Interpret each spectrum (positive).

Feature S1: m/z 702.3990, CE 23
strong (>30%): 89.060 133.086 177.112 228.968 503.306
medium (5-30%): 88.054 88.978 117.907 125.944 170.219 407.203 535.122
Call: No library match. Formula: undetermined. The spectrum may be mixed. Eluted at 1607 s.

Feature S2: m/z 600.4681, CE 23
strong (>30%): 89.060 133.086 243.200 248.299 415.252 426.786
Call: The ion is C30H66NO10+. This scan alone may not settle the call. Eluted at 1607 s.

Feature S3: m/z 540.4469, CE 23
strong (>30%): 89.060 133.086 177.112 327.202 [C14H31O8+]
medium (5-30%): 225.061 228.963 265.919 273.907 441.525 465.885
Call: Tentatively CCCCCCCCCCCCCCOCCOCCOCCOCCOCCOCCOCCO or a related isomer (C28H58O8, [M+NH4]+). Eluted at 1608 s.
Possible structures for C28H58O8 [M+NH4]+ (probability): CCCCCCCCCCCCCCOCCOCCOCCOCCOCCOCCOCCO (0.45); other (0.55)

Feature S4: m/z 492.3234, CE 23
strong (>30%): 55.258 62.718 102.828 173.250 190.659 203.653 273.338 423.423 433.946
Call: Tentative composition C28H47NO4P+. Another ion of the same compound would help confirm this. Much of the strong signal is not assigned to this ion. The spectrum may be mixed. Eluted at 1608 s.

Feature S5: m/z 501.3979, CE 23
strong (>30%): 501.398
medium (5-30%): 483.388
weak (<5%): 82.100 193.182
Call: Tentative composition C28H54NO6+. What was isolated is the M+1 isotope of that ion. Eluted at 1609 s.

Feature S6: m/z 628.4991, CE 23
strong (>30%): 89.060 [C4H9O2+] 133.086 [C6H13O3+] 177.112 [C8H17O4+] 228.967 415.253 [C18H39O10+]
medium (5-30%): 66.904 221.138 [C10H21O5+] 248.124 261.851 371.228 [C16H35O9+] 525.532
Call: Likely formula C32H66O10 ([M+NH4]+, ion C32H70NO10+). Eluted at 1609 s.
Possible structures for C32H66O10 [M+NH4]+ (probability): CCCCCCCCCCCCCCOCCOCCOCCOCCOCCOCCOCCOCCOCCO (0.28); CCCCCCCCCCCCC(C)OCCOCCOCCOCCOCCOCCOCCOCCOCCO (in silico) (0.07); other (0.65)

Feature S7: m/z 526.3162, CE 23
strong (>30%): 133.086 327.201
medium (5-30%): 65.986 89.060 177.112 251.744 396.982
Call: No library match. Tentative formulas, best first: C26H49NNaO6S+, score 0.08. The spectrum may be mixed. Eluted at 1610 s.

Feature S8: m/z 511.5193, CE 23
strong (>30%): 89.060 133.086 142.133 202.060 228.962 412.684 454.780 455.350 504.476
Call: Tentative composition C32H67N2O2+. Much of the strong signal is not assigned to this ion. Eluted at 1610 s.

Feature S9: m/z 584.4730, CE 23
strong (>30%): 89.060 [C4H9O2+] 133.086 [C6H13O3+] 177.112 [C8H17O4+] 371.227 [C16H35O9+]
medium (5-30%): 68.919 148.074 153.146 209.997 407.785 410.744 548.263 551.533
Call: Likely formula C30H62O9 ([M+NH4]+, ion C30H66NO9+). Class: Organooxygen compounds. Eluted at 1611 s.
Possible structures for C30H62O9 [M+NH4]+ (probability): CCCCCCCCCCCCCCOCCOCCOCCOCCOCCOCCOCCOCCO (0.45); CCCCCCCCCCCCC(C)OCCOCCOCCOCCOCCOCCOCCOCCO (in silico) (0.03); other (0.52)

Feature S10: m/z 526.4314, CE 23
strong (>30%): 133.086 327.202 [C14H31O8+]
medium (5-30%): 89.060 177.112 202.089 228.763 344.127 419.761 481.334
Call: Likely formula C27H56O8 ([M+NH4]+, ion C27H60NO8+). Class: Organooxygen compounds. Eluted at 1612 s.

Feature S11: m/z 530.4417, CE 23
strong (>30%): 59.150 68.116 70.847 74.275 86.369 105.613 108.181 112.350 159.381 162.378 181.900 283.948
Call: Tentative composition C30H60NO6+. This scan alone may not settle the call. Much of the strong signal is not assigned to this ion. Eluted at 1612 s.

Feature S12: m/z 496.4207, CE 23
strong (>30%): 133.086 283.175 [C12H27O7+]
medium (5-30%): 72.928 82.946 260.253 319.895
Call: Tentative composition C26H58NO7+. Eluted at 1613 s.
Possible structures for C26H54O7 [M+NH4]+ (probability): 3,6,9,12,15,18-Hexaoxadotriacontan-1-ol, CCCCCCCCCCCCCCOCCOCCOCCOCCOCCOCCO (0.46); other (0.54)

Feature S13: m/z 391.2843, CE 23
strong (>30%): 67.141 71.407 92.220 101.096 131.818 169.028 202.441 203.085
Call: Tentative composition C24H39O4+. Much of the strong signal is not assigned to this ion. Eluted at 1615 s.

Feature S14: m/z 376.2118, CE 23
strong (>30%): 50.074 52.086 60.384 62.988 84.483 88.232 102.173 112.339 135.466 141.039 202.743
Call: Tentative composition C21H30NO5+. Another ion of the same compound would help confirm this. Much of the strong signal is not assigned to this ion. Eluted at 1616 s.

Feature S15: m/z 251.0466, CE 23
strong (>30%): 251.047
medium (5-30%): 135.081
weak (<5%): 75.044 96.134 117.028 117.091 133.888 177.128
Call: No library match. Tentative formulas, best first: C12H12O4P+, score 0.64. Top candidate: [M+H]+ of C12H11O4P. The spectrum may be mixed. Eluted at 1616 s.

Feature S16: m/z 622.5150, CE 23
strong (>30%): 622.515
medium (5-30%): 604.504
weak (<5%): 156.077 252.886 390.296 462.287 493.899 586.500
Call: Likely inorganic or metal-containing ion. This scan alone may not settle the call. Eluted at 1617 s.

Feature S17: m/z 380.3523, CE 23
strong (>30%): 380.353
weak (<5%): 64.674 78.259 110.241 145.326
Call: Tentative composition C24H46NO2+. This scan alone may not settle the call. Eluted at 1617 s.

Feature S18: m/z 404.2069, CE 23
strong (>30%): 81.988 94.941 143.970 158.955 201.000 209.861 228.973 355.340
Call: Tentative composition C22H30NO6+. This scan alone may not settle the call. Much of the strong signal is not assigned to this ion. Eluted at 1617 s.

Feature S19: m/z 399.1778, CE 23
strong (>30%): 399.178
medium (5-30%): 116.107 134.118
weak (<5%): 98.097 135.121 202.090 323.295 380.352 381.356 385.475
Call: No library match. Formula: undetermined. Eluted at 1617 s.

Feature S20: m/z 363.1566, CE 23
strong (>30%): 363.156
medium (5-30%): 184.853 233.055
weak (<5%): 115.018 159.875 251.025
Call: Tentative composition C21H24NaO4+. Another ion of the same compound would help confirm this. Eluted at 1617 s.

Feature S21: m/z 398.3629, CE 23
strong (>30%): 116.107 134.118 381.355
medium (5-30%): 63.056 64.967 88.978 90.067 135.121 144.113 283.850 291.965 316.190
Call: Tentative composition C24H48NO3+. Another ion of the same compound would help confirm this. Eluted at 1619 s.

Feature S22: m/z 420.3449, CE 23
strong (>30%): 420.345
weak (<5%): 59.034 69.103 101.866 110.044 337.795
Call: The ion is C24H47NNaO3+. Another ion of the same compound would help confirm this. Eluted at 1619 s.

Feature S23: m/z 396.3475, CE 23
strong (>30%): 116.107 [C6H14NO+] 134.118 [C6H16NO2+] 378.338 [C24H44NO2+ loss of H2O] 396.348 [C24H46NO3+ precursor]
medium (5-30%): 91.950 143.969 156.972 182.859 310.107 317.233
Call: Tentative composition C24H46NO3+. Eluted at 1619 s.

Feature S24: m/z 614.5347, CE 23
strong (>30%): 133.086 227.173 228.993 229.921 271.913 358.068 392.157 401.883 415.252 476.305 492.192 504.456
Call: Tentative composition C36H72NO6+. This scan alone may not settle the call. Much of the strong signal is not assigned to this ion. Eluted at 1619 s.

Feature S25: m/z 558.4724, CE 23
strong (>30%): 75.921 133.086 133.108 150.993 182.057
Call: Tentative composition C32H64NO6+. This scan alone may not settle the call. Eluted at 1620 s.

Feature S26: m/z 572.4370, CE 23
strong (>30%): 89.060 [C4H9O2+] 133.086 [C6H13O3+] 177.112 [C8H17O4+] 251.911 284.065 490.959 522.477 555.411 [C28H59O10+ loss of NH3]
medium (5-30%): 112.860 175.080 291.232 [C19H31O2+] 554.561
Call: Tentative composition C28H62NO10+. Eluted at 1621 s.
Possible structures for C28H58O10 [M+NH4]+ (probability): CCCCCCCCCCOCCOCCOCCOCCOCCOCCOCCOCCOCCO (0.17); other (0.83)

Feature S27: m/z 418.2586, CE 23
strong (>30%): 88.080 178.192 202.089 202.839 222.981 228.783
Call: Tentative composition C24H36NO5+. This scan alone may not settle the call. Much of the strong signal is not assigned to this ion. Eluted at 1622 s.

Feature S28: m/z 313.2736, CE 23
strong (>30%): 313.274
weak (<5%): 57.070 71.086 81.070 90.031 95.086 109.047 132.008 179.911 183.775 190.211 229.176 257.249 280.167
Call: The ion is C19H37O3+. This scan alone may not settle the call. Eluted at 1623 s.

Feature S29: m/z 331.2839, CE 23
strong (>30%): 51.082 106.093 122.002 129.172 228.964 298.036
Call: The ion is C19H39O4+. Another ion of the same compound would help confirm this. Much of the strong signal is not assigned to this ion. Eluted at 1624 s.

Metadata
Sample origin: Homo sapiens
Acquired on: Thermo Orbitrap Exploris 240
Material: cultured fibroblast cells
Strain: HFF-hTERT fibroblasts
Treatment: HCMV infection (TB40/E-GFP)
Time: 72 hours post infection
Run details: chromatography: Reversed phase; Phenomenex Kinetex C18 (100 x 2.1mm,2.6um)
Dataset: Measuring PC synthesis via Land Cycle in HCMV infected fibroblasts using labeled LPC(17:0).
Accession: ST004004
